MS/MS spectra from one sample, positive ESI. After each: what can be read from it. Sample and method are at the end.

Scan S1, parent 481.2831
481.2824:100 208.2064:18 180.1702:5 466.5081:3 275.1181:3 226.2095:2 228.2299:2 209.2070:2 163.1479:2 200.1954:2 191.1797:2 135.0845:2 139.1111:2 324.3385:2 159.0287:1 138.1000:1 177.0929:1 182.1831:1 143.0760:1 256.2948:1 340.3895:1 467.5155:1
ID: Ion formula C28H43NaO3P+; adduct and structure open. This ion alone may not settle the call. It comes off at 511 s.

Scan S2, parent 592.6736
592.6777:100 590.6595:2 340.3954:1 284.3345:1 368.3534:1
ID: Ion formula C41H86N+; adduct and structure open. It comes off at 483 s.

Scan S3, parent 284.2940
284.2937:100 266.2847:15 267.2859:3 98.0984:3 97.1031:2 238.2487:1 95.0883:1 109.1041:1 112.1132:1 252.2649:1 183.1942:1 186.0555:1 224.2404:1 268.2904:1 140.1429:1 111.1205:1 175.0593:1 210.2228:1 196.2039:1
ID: Ion formula probably C18H38NO+. A better scan would help confirm this. It comes off at 510 s.
Assigned peaks: 266.2847 C18H36N+ (loss of H2O); 284.2937 C18H38NO+ precursor

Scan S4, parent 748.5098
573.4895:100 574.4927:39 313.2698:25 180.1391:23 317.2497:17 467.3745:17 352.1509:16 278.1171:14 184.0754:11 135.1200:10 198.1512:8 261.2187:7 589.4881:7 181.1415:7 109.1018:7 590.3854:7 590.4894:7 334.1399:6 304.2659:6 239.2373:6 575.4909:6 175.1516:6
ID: Likely formula C39H74NO10P ([M+H]+, ion C39H75NO10P+). Class: Glycerophospholipids. It comes off at 490 s.
Assigned peaks: 109.1018 C8H13+; 180.1391 C11H18NO+; 184.0754 C12H10NO+; 239.2373 C16H31O+; 278.1171 C18H16NO2+; 334.1399 C14H25NO6P+; 352.1509 C14H27NO7P+; 467.3745 C28H51O5+; 573.4895 C37H65O4+ (loss of C2H10NO6P); 590.4894 C33H69NO5P+ (loss of C6H6O5)

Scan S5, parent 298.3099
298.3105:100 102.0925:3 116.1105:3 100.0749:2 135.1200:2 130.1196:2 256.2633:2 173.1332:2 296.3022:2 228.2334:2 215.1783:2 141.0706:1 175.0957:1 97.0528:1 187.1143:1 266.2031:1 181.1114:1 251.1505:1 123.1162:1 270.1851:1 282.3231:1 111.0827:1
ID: Ion formula probably C19H40NO+. It comes off at 481 s.

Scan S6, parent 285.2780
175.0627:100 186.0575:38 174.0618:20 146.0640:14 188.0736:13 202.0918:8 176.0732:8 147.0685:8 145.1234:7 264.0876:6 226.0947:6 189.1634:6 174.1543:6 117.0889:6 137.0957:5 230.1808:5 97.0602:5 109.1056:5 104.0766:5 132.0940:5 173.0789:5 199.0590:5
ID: Ion formula probably C18H37O2+. A better scan would help confirm this. Some main peaks are unassigned, so the spectrum may be mixed. It comes off at 493 s.

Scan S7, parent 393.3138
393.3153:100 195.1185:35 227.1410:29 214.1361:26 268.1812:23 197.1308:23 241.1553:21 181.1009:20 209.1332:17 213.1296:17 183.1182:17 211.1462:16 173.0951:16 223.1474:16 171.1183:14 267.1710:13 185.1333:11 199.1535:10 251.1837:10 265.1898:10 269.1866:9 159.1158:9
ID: No formula scored well. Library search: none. It comes off at 524 s.

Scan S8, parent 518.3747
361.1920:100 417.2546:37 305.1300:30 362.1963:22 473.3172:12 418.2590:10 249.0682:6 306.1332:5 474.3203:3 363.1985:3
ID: Losses from the precursor: C2H7N to 473.3172. Formula candidates: C31H53NO3P+ (score 0.16, explains 65%). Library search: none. It comes off at 507 s.

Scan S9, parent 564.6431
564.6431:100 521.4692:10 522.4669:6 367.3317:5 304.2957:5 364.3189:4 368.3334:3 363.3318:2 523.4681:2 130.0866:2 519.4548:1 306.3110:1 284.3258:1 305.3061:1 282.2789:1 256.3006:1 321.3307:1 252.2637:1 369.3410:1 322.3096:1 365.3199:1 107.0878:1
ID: Ion formula probably C39H82N+. It comes off at 504 s.

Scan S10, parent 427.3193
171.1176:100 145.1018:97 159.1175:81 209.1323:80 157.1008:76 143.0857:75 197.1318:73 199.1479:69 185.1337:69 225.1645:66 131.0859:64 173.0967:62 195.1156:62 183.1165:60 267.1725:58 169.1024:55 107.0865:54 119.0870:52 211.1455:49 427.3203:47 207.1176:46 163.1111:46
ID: Ion formula C28H43O3+; adduct and structure open. A better scan would help confirm this. It comes off at 480 s.
Assigned peaks: 131.0859 C10H11+; 143.0857 C11H11+; 145.1018 C11H13+; 157.1008 C12H13+; 159.1175 C12H15+; 163.1111 C11H15O+; 171.1176 C13H15+; 173.0967 C12H13O+; 183.1165 C14H15+; 197.1318 C15H17+; 199.1479 C15H19+; 207.1176 C16H15+; 209.1323 C16H17+; 225.1645 C17H21+; 427.3203 C28H43O3+ precursor

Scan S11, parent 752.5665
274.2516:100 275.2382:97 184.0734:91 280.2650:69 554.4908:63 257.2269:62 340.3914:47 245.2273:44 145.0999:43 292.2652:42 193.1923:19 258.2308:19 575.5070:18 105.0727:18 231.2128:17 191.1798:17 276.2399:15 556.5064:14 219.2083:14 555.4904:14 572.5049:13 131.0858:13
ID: Losses from the precursor: C6H12O6 to 572.5049. Low-mass fragments fit 131.0858 C10H11+. No formula scored well. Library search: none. It comes off at 503 s.

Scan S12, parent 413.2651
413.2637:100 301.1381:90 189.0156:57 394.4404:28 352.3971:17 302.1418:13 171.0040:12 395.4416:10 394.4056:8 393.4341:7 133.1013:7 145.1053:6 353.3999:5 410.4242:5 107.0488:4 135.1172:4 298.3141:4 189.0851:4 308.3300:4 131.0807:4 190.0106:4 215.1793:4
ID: Ion formula C24H38NaO4+; adduct and structure open. It comes off at 504 s.

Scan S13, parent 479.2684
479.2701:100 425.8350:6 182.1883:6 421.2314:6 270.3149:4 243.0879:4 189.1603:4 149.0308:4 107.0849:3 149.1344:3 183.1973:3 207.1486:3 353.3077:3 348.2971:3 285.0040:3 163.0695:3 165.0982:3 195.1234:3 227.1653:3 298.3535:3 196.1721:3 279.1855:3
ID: Ion formula probably C28H41NaO3P+. This ion alone may not settle the call. It comes off at 482 s.

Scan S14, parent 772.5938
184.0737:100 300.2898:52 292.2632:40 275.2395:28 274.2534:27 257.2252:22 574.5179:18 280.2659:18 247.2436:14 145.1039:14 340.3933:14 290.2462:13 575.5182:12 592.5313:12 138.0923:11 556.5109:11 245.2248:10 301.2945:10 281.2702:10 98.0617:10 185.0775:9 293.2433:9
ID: Losses from the precursor: C6H12O6 to 592.5313. No formula scored well. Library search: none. It comes off at 503 s.

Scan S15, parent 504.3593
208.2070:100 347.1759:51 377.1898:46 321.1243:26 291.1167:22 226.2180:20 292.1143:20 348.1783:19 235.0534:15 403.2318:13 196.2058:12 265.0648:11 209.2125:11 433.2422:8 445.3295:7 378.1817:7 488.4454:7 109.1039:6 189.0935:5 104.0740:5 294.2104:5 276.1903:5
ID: Ion formula probably C30H51NO3P+. A better scan would help confirm this. It comes off at 512 s.

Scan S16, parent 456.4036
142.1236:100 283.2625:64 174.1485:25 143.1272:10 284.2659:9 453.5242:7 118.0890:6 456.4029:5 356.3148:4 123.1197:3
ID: Ion formula probably C27H54NO4+. A better scan would help confirm this. It comes off at 522 s.
Assigned peaks: 142.1236 C8H16NO+; 174.1485 C9H20NO2+; 283.2625 C18H35O2+ (loss of C9H19NO2); 356.3148 C21H42NO3+ (loss of C6H12O); 456.4029 C27H54NO4+ precursor

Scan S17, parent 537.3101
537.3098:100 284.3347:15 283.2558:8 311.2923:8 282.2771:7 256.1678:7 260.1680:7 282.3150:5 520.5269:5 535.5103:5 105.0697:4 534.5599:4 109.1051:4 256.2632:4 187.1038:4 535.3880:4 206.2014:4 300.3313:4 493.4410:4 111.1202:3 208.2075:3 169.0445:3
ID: Ion formula probably C31H47NaO4P+. This ion alone may not settle the call. It comes off at 497 s.

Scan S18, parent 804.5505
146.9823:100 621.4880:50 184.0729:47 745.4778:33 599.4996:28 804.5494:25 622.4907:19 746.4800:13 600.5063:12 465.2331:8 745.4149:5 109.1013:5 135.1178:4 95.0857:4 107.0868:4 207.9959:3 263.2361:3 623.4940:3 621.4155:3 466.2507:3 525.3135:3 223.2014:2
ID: Tentatively the lipid PC 36:4 (C44H80NO8P, [M+Na]+). It comes off at 490 s.
Assigned peaks: 109.1013 C8H13+; 135.1178 C10H15+; 146.9823 C2H5NaO4P+; 599.4996 C37H68NaO4+; 600.5063 C33H72NNaO4P+; 745.4778 C41H71NaO8P+ (loss of C3H9N); 804.5494 C44H80NNaO8P+ precursor

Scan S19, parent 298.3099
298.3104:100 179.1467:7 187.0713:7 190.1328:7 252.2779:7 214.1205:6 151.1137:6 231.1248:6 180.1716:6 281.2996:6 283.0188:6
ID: Ion formula C19H40NO+; adduct and structure open. It comes off at 525 s.

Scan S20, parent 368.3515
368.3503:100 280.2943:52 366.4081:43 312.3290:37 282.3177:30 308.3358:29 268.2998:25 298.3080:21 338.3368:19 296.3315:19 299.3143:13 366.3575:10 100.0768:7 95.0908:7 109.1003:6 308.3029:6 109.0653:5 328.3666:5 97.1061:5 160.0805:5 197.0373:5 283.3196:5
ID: Ion formula probably C23H46NO2+. A better scan would help confirm this. It comes off at 520 s.

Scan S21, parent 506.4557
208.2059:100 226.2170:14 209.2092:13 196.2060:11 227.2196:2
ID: Tentatively the lipid Cer 32:3;O2 (C32H59NO3, [M+H]+). It comes off at 513 s.
Assigned peaks: 196.2060 C13H26N+; 208.2059 C14H26N+; 226.2170 C14H28NO+

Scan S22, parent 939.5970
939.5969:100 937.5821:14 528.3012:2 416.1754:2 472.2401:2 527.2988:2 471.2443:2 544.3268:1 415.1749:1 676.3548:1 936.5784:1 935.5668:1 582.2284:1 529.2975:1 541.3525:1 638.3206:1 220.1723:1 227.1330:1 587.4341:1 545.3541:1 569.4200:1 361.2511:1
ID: Ion formula probably C56H84NaO10+. This ion alone may not settle the call. It comes off at 523 s.

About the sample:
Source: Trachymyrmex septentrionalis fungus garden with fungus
Mass spectrometer: maXis
Method: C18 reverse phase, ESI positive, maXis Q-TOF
Strain: JKS1884
Extract: dichloromethane-methanol 2:1
Material: fungus garden
Study: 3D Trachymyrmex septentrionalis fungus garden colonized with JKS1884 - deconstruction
